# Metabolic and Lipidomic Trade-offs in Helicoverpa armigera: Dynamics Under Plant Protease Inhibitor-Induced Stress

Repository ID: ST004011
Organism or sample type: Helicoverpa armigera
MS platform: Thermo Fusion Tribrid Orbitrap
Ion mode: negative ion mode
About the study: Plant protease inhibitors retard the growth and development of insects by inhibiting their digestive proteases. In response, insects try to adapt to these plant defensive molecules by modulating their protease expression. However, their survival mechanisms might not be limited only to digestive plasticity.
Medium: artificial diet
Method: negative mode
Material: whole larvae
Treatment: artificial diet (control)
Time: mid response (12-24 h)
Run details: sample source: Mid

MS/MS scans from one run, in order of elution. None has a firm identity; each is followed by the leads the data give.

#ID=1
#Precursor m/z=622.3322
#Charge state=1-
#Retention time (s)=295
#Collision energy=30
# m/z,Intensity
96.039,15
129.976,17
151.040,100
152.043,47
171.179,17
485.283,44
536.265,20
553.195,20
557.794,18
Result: Best ion formula, uncertain: C33H49O11-. What was isolated is the M+1 isotope of that ion.

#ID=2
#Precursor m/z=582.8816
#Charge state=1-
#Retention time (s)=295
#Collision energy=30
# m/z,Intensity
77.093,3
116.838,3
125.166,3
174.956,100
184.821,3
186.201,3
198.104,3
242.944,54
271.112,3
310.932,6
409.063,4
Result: Likely inorganic or metal-containing ion.

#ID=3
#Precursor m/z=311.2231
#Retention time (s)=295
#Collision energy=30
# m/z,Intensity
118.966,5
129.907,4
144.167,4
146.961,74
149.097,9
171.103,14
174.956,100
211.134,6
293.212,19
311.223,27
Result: Best ion formula, uncertain: C18H31O4-. Much of the strong signal is not assigned to this ion.

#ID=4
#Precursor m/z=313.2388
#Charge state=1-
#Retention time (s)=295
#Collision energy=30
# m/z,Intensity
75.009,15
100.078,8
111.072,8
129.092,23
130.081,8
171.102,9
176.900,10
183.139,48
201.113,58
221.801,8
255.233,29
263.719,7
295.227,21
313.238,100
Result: Probably FA 18:1;O2, C18H34O4, as [M-H]-.
Fragment ions: 75.009 = C2H3O3- | 129.092 = C7H13O2- | 171.102 = C9H15O3- | 183.139 = C11H19O2- | 201.113 = C10H17O4- | 255.233 = C16H31O2- | 295.227 = C18H31O3- | 313.238 = C18H33O4- precursor

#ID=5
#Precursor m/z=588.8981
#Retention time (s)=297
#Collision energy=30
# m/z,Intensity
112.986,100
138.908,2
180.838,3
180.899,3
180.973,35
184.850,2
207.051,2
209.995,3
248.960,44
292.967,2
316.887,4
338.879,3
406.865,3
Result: Likely inorganic or metal-containing ion.

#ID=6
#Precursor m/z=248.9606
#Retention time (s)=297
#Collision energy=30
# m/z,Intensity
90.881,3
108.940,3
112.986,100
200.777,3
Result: Likely inorganic or metal-containing ion.

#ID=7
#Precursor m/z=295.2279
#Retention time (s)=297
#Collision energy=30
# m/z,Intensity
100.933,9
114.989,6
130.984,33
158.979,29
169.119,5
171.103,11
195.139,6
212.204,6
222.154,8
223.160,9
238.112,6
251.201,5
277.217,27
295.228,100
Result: Composition C18H31O3-; not identified further.

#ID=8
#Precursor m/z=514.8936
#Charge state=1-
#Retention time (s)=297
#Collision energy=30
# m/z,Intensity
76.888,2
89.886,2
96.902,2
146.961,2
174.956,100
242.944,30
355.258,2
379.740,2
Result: Likely inorganic or metal-containing ion. This scan alone may not settle the call.

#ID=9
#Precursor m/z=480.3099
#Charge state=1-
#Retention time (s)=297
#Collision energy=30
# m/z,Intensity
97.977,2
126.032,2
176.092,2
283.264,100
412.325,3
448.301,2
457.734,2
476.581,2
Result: Probably LPE 18:0, C23H48NO7P, as [M-H]-.
Fragment ions: 283.264 = C18H35O2-

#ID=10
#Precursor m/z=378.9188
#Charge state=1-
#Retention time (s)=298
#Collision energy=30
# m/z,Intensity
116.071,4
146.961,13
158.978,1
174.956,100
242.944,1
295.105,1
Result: Likely inorganic or metal-containing ion.

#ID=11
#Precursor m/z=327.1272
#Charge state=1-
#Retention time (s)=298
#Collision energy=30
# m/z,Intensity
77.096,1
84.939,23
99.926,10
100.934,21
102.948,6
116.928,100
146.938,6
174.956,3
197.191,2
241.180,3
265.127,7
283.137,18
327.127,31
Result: Probably not a sample metabolite as such: iron adduct ion, FeC15H27O4-.

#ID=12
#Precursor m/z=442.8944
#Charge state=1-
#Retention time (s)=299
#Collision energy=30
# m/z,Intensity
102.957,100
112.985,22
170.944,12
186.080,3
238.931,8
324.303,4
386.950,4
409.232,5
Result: Likely inorganic or metal-containing ion.

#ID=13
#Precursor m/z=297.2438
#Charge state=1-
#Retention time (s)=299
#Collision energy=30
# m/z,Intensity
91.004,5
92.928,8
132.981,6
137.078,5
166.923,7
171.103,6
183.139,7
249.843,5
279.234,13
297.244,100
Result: Composition C18H33O3-; not identified further.

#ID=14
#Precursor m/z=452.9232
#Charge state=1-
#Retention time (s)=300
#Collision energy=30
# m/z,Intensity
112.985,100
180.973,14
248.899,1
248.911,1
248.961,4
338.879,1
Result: Likely inorganic or metal-containing ion.

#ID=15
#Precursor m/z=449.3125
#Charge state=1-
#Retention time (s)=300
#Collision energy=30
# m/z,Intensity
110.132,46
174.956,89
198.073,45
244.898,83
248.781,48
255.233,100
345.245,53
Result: Best ion formula, uncertain: C23H45O8-. Much of the strong signal is not assigned to this ion.

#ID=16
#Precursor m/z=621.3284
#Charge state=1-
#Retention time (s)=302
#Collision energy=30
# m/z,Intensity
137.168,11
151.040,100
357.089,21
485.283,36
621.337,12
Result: Best ion formula, uncertain: C33H49O11-.
Fragment ions: 151.040 = C8H7O3-

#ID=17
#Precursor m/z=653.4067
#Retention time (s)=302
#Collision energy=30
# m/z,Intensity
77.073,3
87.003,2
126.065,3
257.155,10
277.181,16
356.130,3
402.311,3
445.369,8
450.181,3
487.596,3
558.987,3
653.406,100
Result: Likely formula C39H58O8 ([M-H]-, ion C39H57O8-). This scan alone may not settle the call.
Structure candidates for C39H58O8 [M-H]-, most likely first: CC(C)(C)c1cc(C=CC(=O)OCC(CO)(CO)COC(=O)CCc2cc(C(C)(C)C)c(O)c(C(C)(C)C)c2)cc(C(C)(C)C)c1O (in silico): 0.15 | other: 0.85
Fragment ions: 257.155 = C17H21O2- | 277.181 = C17H25O3- | 445.369 = C29H49O3- | 653.406 = C39H57O8- precursor

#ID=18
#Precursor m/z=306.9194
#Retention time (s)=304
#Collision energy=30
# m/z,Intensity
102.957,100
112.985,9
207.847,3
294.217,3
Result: Likely inorganic or metal-containing ion.

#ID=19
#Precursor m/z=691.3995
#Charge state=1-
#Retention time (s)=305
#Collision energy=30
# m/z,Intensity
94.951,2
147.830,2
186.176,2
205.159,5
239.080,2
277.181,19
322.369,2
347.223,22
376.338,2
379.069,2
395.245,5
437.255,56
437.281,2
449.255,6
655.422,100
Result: Likely formula C39H60O8 ([M+Cl]-, ion C39H60ClO8-).
Structure candidates for C39H60O8 [M+Cl]-, most likely first: CC(C)(C)c1cc(CCC(=O)OCC(CO)(CO)COC(=O)CCc2cc(C(C)(C)C)c(O)c(C(C)(C)C)c2)cc(C(C)(C)C)c1O: 0.50 | CC(C)(C)c1cc(CCC(=O)OCOCCCOCOC(=O)CCc2cc(C(C)(C)C)c(O)c(C(C)(C)C)c2)cc(C(C)(C)C)c1O: 0.03 | CC(COCOC(=O)CCc1cc(C(C)(C)C)c(O)c(C(C)(C)C)c1)OCOC(=O)CCc1cc(C(C)(C)C)c(O)c(C(C)(C)C)c1: 0.03 | other: 0.44
Fragment ions: 205.159 = C14H21O- | 277.181 = C17H25O3- | 347.223 = C21H31O4- | 395.245 = C22H35O6- | 437.255 = C24H37O7- | 449.255 = C25H37O7- | 655.422 = C39H59O8-

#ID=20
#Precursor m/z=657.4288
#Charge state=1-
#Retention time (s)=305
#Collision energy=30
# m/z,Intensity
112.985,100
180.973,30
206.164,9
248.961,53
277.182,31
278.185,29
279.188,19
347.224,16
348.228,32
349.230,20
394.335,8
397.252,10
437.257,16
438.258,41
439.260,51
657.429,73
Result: Composition C39H59O8-; not identified further. What was isolated is the M+2 isotope of that ion.

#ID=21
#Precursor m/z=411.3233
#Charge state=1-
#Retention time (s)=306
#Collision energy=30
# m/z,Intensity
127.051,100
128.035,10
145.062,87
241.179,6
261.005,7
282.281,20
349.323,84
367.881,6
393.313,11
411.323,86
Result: Likely N-Stearoyl glutamine, CCCCCCCCCCCCCCCCCC(=O)NC(CCC(N)=O)C(=O)O or a close isomer (C23H44N2O4, [M-H]-).
Structure candidates for C23H44N2O4 [M-H]-, most likely first: N-Stearoyl glutamine, CCCCCCCCCCCCCCCCCC(=O)NC(CCC(N)=O)C(=O)O: 0.83 | other: 0.17
Fragment ions: 127.051 = C5H7N2O2- | 128.035 = C5H6NO3- | 145.062 = C5H9N2O3- | 282.281 = C18H36NO- | 349.323 = C22H41N2O- | 393.313 = C23H41N2O3- | 411.323 = C23H43N2O4- precursor

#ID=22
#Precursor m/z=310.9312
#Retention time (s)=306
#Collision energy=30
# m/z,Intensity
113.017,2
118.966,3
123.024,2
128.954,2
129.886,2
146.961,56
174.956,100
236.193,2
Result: Likely inorganic or metal-containing ion. The spectrum may be mixed.
